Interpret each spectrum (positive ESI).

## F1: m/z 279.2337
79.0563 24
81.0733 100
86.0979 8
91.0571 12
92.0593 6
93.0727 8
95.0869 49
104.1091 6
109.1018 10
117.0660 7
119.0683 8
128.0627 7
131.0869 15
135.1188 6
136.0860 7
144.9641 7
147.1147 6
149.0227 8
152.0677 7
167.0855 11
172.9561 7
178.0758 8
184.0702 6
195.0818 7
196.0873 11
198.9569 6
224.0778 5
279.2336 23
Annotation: Tentative composition C18H31O2+. Much of the strong signal is not assigned to this ion. Eluted at 3.5 min.

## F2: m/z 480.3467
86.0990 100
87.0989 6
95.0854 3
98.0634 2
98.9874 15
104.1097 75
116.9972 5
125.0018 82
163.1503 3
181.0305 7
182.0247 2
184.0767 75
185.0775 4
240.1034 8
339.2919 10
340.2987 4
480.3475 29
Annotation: C24H51NO6P+; most likely C24H50NO6P as [M+H]+. No structure assigned. Eluted at 3.5 min.

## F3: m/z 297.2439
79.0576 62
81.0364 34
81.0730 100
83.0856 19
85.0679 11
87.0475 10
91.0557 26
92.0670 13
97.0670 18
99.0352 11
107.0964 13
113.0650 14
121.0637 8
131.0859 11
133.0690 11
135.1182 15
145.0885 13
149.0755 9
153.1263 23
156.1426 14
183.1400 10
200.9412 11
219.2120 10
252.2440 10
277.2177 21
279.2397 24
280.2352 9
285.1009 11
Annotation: Tentative composition C18H33O3+. Much of the strong signal is not assigned to this ion. Eluted at 3.7 min.

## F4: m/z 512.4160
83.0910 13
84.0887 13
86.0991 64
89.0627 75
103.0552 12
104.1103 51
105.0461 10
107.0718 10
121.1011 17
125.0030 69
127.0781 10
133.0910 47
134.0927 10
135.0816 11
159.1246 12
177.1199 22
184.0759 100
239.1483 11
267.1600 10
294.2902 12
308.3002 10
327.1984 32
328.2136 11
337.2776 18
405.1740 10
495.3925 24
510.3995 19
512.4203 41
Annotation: Losses from the precursor: NH3 to 495.3925. Eluted at 3.8 min.

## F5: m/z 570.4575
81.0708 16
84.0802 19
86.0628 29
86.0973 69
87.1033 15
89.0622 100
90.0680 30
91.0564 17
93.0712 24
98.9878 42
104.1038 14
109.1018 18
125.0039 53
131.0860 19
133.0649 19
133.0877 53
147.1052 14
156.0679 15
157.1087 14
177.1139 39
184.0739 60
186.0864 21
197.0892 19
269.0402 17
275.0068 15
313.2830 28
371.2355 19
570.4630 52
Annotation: By mass alone: 131.0860 C10H11+, 109.1018 C8H13+, 93.0712 C7H9+, 86.0973 C5H12N+, 84.0802 C5H10N+, 81.0708 C6H9+. Possible markers: 84.0802 (lysine or pipecolate immonium). Eluted at 3.9 min.

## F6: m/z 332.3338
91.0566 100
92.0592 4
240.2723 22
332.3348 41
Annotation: The ion is C23H42N+. A better scan would help confirm this. Much of the strong signal is not assigned to this ion. Eluted at 3.5 min.

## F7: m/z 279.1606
79.0570 12
81.0729 40
83.0519 6
91.0539 7 C7H7+ (C9H16O4 lost)
92.0616 7
93.0717 26
95.0873 19
105.0698 5 C8H9+ (C8H14O4 lost)
107.0905 6
109.0768 7
118.9847 5
121.0295 34 C7H5O2+ (C9H18O2 lost)
122.0296 5
139.1152 6
149.0238 100 C8H5O3+ (C8H18O lost)
150.0298 13
153.1322 7
163.1486 5 C12H19+ (C4H4O4 lost)
169.9322 9
206.0727 5
221.1629 5
231.9491 5
237.1414 5
277.2230 10
Annotation: C16H23O4+; most likely C16H22O4 as [M+H]+. No structure assigned. Likely class: Benzene and substituted derivatives. Eluted at 3.8 min.
Chance of each structure for C16H22O4 [M+H]+: Dibutyl phthalate, CCCCOC(=O)c1ccccc1C(=O)OCCCC 0.34; Diisobutyl phthalate, CC(C)COC(=O)c1ccccc1C(=O)OCC(C)C 0.04; something else 0.62

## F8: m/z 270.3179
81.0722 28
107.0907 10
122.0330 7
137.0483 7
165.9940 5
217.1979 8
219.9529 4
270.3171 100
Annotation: Tentative composition C18H40N+. A better scan would help confirm this. Eluted at 3.6 min.

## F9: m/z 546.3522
86.0989 90
87.1040 6
95.0888 3
96.0904 3
97.1012 5 C7H13+
98.9861 5
104.1087 89 C5H14NO+
107.0713 3
125.0022 15
146.9838 12 C4H4O4P+
184.0527 4
184.0771 41 C12H10NO+
190.9671 4
198.9675 3
202.0125 3
216.9794 8
228.9768 4
246.9889 3
278.9380 5
341.3053 28 C21H41O3+
387.1677 3
487.2802 100 C23H45NaO7P+ (C3H9N lost)
487.5368 3
488.2842 28
489.2710 3
506.3717 3
544.3603 4
546.3536 33 C26H54NNaO7P+ precursor
Annotation: Probably LPC 18:0, C26H54NO7P, as [M+Na]+. Eluted at 3.7 min.

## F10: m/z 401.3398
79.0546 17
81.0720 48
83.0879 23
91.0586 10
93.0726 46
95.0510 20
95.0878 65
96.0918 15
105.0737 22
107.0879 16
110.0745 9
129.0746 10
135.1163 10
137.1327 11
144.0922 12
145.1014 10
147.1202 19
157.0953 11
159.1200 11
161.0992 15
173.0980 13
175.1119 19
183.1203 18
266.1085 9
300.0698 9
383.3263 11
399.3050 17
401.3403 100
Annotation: Tentative composition C27H45O2+. Much of the strong signal is not assigned to this ion. Eluted at 4.3 min.

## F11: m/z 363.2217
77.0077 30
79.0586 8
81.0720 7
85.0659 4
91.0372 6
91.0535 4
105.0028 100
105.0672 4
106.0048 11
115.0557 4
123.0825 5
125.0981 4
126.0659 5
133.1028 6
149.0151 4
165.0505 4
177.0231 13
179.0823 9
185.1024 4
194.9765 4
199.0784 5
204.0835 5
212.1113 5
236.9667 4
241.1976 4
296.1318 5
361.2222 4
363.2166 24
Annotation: Tentative composition C18H35O5S+. A better scan would help confirm this. Much of the strong signal is not assigned to this ion. Eluted at 3.6 min.

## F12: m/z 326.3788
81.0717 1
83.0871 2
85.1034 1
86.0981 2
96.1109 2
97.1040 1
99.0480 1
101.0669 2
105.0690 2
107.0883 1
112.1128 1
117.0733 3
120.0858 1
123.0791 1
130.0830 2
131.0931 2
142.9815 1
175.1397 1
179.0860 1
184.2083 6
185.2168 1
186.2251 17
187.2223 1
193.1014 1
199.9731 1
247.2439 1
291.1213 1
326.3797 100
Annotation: Tentative composition C22H48N+. Eluted at 3.7 min.

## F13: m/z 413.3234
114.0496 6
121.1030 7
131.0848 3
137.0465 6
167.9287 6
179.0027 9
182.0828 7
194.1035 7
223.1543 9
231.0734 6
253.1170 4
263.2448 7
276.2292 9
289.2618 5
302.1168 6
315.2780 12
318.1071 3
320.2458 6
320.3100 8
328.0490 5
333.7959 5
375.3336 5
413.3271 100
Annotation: Tentative composition C22H46NaO5+. Another ion of the same compound would help confirm this. Eluted at 4.1 min.

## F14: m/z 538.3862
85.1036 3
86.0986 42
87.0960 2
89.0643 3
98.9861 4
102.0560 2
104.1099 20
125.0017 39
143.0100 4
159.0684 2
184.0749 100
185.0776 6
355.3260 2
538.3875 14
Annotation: Tentatively the lipid LPC 19:0 (C27H56NO7P, [M+H]+). Eluted at 3.8 min.

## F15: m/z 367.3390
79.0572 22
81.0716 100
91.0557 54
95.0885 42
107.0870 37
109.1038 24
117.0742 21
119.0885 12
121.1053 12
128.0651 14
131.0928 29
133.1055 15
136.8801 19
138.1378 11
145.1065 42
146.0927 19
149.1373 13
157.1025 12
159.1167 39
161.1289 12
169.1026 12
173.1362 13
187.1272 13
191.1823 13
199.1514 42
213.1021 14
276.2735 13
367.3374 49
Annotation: The ion is C27H43+. A better scan would help confirm this. Much of the strong signal is not assigned to this ion. Eluted at 4.3 min.

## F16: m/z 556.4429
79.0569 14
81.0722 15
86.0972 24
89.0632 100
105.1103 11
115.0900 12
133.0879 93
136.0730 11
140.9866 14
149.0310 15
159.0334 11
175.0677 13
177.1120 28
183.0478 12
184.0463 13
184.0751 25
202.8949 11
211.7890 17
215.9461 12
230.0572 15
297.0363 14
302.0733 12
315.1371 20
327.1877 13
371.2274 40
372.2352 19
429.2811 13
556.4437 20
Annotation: Tentative composition C28H62NO9+. Eluted at 3.8 min.

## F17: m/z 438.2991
79.0574 5
80.0600 4
81.0729 5
84.0829 21
95.0869 7 C7H11+
98.9858 37 H4O4P+
123.0555 4
124.0948 4
127.1124 4
133.0317 5
136.0202 6
143.0910 4
155.0117 15
161.0604 4 C10H9O2+
163.0045 4
184.0765 7
209.0502 4
259.1761 4
264.1132 6
266.2847 100 C18H36N+ (C3H9O6P lost)
267.2881 7
268.2894 5
284.2368 4 C20H30N+ (CH15O6P lost)
284.2987 15
285.2958 9
331.2253 4
364.2598 8 C18H39NO4P+ (C3H6O2 lost)
438.3012 37 C21H45NO6P+ precursor
Annotation: Tentatively the lipid LPE O-16:1 (C21H44NO6P, [M+H]+). Eluted at 3.5 min.

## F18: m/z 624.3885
86.0987 34
104.1093 4
125.0027 29
184.0758 100 C12H10NO+
185.0781 4
Annotation: Tentatively the lipid PC 22:1;O2 (C30H58NO10P, [M+H]+). Eluted at 3.7 min.

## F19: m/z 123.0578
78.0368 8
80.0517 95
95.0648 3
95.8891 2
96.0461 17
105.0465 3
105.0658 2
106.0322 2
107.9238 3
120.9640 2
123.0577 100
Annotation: Losses from the precursor: HCN to 96.0461, HNCO to 80.0517. By mass alone: 96.0461 C5H6NO+. Eluted at 4.0 min.

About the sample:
Species: Mus musculus
Mass spectrometer: maXis
Preparation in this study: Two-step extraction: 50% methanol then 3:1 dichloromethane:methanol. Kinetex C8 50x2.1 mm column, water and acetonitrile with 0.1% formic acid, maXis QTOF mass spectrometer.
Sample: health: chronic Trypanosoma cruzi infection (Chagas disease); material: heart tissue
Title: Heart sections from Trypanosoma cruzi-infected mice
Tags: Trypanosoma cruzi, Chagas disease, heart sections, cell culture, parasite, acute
